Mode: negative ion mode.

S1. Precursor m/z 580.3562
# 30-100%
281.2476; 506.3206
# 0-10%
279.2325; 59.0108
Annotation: A weak lead: LPC 18:1, C26H52NO7P, [M+CH3COO]-. Estimated probability 0.50.
Assigned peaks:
279.2325 C18H31O2-
281.2476 C18H33O2-

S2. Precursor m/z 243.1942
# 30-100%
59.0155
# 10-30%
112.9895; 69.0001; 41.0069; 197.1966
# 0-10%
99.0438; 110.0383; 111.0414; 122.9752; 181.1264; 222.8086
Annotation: Ion formula probably C14H27O3-. Estimated probability 0.62.
Assigned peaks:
59.0155 C2H3O2-
69.0001 C3HO2-
99.0438 C5H7O2-
Possible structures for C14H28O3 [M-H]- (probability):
41% hydroxytetradecanoate, CCCCCCCCCCCC(O)CC(=O)O
59% other

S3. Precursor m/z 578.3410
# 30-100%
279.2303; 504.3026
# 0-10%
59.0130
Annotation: The ion is C28H53NO9P-.

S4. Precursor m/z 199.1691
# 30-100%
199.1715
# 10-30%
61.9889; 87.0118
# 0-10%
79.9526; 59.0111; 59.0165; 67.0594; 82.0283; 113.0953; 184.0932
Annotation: Ion formula probably C12H23O2-. This scan alone may not settle the call.

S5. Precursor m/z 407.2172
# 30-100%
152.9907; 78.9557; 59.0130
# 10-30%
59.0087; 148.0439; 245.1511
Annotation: Likely the lipid LPA 16:1 (C19H37O7P, [M-H]-). Estimated probability 0.72.
Assigned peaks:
59.0130 C2H3O2-

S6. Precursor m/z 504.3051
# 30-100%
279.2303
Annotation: The ion is C25H47NO7P-. Another ion of the same compound would help confirm this.

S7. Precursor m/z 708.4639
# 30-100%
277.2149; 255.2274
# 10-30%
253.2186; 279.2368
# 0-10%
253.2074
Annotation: Ion formula probably C39H67NO8P-.

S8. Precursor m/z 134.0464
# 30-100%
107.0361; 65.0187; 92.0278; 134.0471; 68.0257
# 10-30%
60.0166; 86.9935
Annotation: Best structure, with high confidence: Adenine, Nc1nc[nH]c2ncnc1-2 (C5H5N5, [M-H]-).

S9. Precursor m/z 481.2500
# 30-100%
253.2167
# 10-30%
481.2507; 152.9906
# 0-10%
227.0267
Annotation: Likely the lipid LPG 16:1 (C22H43O9P, [M-H]-). Estimated probability 0.87.
Assigned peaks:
253.2167 C16H29O2-

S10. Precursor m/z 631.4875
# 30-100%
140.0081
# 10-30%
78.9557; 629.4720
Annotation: Ion formula probably C34H68N2O6P-.

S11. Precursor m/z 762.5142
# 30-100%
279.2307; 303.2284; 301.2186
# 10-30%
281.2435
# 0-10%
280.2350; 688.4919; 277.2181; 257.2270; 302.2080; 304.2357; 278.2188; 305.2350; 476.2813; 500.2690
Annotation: The ion is C43H73NO8P-. Class: Glycerophospholipids. Estimated probability 1.00.
Assigned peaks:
277.2181 C18H29O2-
301.2186 C20H29O2-

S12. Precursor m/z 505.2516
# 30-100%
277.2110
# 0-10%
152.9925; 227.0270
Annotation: A weak lead: LPG 16:0, C22H45O9P, [M+Na-2H]-. Another ion of the same compound would help confirm this. Estimated probability 0.58.

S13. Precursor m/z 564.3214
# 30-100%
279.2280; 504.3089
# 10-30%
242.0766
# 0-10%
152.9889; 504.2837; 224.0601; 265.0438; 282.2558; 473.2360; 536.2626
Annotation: Likely formula C26H50NO7P ([M+HCOO]-, ion C27H51NO9P-). Class: Glycerophospholipids. Estimated probability 0.98.
Assigned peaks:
224.0601 C10H10NO5-
504.3089 C25H47NO7P-

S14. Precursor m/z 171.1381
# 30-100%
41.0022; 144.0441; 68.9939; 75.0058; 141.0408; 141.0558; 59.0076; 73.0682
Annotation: Ion formula probably C10H19O2-. Much of the strong signal is not assigned to this ion.

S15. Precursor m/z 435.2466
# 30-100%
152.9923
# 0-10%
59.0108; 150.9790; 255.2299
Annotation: Ion formula probably C21H40O7P-. Estimated probability 0.66.
Assigned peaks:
150.9790 C3H4O5P-
